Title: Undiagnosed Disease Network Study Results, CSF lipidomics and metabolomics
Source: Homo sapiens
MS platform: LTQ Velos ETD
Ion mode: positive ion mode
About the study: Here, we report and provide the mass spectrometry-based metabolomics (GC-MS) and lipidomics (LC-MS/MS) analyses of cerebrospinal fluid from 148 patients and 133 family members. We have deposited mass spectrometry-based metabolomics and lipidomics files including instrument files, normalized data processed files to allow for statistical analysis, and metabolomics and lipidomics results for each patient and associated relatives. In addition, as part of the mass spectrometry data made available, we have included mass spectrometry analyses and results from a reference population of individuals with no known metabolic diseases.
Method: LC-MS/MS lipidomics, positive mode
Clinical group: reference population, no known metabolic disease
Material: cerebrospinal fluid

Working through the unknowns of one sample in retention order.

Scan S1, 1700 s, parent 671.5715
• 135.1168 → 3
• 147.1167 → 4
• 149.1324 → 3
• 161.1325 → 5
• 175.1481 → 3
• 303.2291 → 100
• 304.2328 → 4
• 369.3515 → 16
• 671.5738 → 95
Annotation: Tentatively the lipid CE 18:2 (C45H76O2, [M+Na]+).
Fragment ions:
- 147.1167 = C11H15+
- 161.1325 = C12H17+
- 303.2291 = C18H32NaO2+
- 369.3515 = C27H45+
- 671.5738 = C45H76NaO2+ (precursor)

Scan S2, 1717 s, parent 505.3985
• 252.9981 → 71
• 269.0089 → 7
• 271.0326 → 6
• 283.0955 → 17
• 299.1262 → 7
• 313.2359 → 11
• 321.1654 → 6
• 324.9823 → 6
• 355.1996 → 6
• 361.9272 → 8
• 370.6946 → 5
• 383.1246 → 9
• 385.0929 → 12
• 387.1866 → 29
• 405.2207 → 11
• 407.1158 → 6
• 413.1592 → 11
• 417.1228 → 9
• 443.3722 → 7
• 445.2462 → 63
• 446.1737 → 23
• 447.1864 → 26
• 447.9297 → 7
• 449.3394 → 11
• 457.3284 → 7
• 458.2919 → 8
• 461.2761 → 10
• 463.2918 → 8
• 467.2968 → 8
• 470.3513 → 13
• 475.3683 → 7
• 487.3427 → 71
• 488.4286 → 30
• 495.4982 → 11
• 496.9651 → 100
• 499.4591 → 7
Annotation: Tentative composition C30H53N2O4+. This scan alone may not settle the call. Some main peaks are unassigned, so the spectrum may be mixed.

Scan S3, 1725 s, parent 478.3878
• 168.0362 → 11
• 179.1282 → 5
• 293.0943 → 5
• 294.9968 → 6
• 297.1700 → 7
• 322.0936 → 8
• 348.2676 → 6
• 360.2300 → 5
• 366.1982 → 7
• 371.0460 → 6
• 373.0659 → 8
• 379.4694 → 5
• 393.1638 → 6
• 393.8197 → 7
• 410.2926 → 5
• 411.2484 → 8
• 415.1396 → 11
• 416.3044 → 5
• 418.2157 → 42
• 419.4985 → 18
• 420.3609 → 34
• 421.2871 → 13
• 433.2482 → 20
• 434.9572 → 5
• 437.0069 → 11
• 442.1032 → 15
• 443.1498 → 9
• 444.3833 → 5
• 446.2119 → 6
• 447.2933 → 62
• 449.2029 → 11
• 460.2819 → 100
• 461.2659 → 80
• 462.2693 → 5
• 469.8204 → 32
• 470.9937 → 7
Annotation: Tentative composition C29H52NO4+. Some main peaks are unassigned, so the spectrum may be mixed.

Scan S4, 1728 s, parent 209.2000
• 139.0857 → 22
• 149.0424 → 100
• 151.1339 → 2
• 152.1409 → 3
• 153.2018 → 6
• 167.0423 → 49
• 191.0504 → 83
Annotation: Likely siloxane background ion. This scan alone may not settle the call.

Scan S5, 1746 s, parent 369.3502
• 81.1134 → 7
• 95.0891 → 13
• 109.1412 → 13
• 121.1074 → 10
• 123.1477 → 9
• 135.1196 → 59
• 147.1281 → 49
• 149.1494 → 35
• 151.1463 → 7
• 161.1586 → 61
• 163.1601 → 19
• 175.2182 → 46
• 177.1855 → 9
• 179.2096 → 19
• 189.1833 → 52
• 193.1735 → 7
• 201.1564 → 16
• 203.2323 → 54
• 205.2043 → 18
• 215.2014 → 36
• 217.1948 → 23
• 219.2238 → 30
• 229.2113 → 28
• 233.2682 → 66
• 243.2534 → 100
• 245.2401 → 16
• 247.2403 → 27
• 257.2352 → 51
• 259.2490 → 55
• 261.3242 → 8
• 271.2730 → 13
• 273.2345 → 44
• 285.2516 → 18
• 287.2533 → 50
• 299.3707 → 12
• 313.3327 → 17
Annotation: Tentative composition C27H45+. This scan alone may not settle the call. Some main peaks are unassigned, so the spectrum may be mixed.

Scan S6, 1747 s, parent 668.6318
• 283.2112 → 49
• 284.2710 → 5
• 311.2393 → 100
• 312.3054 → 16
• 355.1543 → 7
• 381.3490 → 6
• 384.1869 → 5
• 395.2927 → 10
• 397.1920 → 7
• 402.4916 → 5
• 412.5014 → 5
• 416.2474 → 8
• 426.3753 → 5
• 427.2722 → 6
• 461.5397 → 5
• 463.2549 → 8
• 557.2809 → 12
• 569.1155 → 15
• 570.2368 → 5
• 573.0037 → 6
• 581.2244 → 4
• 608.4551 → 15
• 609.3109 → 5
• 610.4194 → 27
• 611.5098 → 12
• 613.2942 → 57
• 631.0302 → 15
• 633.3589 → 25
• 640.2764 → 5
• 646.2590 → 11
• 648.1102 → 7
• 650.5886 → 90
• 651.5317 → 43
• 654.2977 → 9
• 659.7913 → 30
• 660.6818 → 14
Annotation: Tentative composition C45H82NO2+. This scan alone may not settle the call.

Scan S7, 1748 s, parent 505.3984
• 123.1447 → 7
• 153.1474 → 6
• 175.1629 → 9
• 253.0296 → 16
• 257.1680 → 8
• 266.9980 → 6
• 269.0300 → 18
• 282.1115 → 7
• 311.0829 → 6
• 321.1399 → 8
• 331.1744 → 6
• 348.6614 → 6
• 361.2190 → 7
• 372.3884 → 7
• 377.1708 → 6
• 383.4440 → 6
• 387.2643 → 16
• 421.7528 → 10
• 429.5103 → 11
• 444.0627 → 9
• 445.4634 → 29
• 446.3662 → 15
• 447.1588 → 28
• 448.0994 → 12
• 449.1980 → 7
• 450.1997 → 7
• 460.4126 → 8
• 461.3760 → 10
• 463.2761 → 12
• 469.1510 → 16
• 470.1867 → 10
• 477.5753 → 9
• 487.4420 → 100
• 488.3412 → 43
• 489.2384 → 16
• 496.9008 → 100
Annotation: Tentative composition C30H53N2O4+. This scan alone may not settle the call. Some main peaks are unassigned, so the spectrum may be mixed.

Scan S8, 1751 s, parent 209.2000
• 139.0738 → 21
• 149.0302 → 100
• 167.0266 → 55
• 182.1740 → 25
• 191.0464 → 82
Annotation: Tentative composition C13H25N2+. This scan alone may not settle the call. Some main peaks are unassigned, so the spectrum may be mixed.

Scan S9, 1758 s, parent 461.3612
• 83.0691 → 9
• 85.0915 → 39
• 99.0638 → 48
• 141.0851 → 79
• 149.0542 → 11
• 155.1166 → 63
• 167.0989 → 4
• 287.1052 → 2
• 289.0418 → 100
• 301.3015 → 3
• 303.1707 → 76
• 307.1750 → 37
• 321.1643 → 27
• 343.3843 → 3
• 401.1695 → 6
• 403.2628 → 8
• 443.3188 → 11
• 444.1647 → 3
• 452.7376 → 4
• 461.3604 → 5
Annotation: Tentative composition C29H49O4+. Another ion of the same compound would help confirm this. Some main peaks are unassigned, so the spectrum may be mixed.

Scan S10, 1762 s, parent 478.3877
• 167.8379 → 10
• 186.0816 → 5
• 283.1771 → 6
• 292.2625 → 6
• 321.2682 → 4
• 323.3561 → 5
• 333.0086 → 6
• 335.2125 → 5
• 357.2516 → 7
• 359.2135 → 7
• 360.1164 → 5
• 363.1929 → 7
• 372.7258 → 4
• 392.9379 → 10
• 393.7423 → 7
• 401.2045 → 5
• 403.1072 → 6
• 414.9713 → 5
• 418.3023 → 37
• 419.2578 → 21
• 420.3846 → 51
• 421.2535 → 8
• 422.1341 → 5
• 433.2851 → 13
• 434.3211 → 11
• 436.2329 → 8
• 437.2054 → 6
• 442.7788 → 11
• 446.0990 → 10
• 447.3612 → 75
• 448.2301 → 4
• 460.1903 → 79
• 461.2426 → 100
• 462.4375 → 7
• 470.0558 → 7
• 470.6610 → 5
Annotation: Tentative composition C29H52NO4+. Some main peaks are unassigned, so the spectrum may be mixed.

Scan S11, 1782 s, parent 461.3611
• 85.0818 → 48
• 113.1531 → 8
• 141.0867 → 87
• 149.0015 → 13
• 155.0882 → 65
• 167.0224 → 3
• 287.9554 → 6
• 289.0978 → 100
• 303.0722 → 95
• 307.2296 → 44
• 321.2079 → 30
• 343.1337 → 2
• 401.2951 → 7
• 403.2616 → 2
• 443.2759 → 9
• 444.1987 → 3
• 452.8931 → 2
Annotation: Tentative composition C29H49O4+. Another ion of the same compound would help confirm this. Some main peaks are unassigned, so the spectrum may be mixed.

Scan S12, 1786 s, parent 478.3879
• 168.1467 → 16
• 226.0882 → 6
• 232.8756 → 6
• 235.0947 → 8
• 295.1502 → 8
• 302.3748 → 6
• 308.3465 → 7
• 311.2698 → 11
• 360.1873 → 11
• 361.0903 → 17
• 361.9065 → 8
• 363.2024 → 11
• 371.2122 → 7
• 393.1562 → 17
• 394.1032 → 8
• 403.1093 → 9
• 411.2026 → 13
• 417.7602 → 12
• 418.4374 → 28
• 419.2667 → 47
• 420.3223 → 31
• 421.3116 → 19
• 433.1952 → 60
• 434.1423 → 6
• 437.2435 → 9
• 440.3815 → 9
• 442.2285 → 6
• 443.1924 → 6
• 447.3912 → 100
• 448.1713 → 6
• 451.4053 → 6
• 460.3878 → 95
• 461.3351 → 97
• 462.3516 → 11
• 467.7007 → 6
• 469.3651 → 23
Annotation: Tentative composition C29H52NO4+. This scan alone may not settle the call. Some main peaks are unassigned, so the spectrum may be mixed.

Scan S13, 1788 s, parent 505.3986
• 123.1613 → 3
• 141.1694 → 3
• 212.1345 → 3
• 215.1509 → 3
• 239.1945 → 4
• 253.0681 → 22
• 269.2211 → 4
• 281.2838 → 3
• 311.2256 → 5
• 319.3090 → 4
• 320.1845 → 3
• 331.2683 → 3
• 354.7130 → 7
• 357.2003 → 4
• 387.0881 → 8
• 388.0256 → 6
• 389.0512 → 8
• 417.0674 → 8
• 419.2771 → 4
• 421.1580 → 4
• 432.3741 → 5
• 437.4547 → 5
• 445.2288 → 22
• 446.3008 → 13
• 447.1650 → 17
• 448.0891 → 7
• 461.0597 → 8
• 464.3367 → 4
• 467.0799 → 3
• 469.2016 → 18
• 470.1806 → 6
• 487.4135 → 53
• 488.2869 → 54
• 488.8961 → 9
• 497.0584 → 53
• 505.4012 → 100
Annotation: Tentative composition C30H53N2O4+. This scan alone may not settle the call. Some main peaks are unassigned, so the spectrum may be mixed.

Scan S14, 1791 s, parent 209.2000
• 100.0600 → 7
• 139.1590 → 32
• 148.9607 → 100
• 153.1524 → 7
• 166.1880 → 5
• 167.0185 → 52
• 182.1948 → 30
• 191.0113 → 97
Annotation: The ion is C13H25N2+. This scan alone may not settle the call. Some main peaks are unassigned, so the spectrum may be mixed.

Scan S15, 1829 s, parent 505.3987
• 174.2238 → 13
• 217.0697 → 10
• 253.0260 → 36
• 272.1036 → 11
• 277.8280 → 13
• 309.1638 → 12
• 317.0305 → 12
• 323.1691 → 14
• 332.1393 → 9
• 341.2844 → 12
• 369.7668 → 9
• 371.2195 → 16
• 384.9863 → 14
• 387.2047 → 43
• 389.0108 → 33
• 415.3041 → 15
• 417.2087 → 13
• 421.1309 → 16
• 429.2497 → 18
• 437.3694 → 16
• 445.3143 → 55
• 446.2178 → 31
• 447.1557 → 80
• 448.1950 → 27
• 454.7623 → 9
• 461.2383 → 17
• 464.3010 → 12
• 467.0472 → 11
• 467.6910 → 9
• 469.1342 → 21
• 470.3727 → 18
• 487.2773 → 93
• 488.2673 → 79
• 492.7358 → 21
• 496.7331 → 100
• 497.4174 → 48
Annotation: Tentative composition C30H53N2O4+. This scan alone may not settle the call. Some main peaks are unassigned, so the spectrum may be mixed.

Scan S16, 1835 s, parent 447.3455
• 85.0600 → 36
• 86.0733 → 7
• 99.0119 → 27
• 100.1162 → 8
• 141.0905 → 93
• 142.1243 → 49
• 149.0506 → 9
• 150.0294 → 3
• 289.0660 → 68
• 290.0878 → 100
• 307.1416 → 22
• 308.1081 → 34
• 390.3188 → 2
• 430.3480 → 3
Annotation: Tentative composition C28H47O4+. Some main peaks are unassigned, so the spectrum may be mixed.
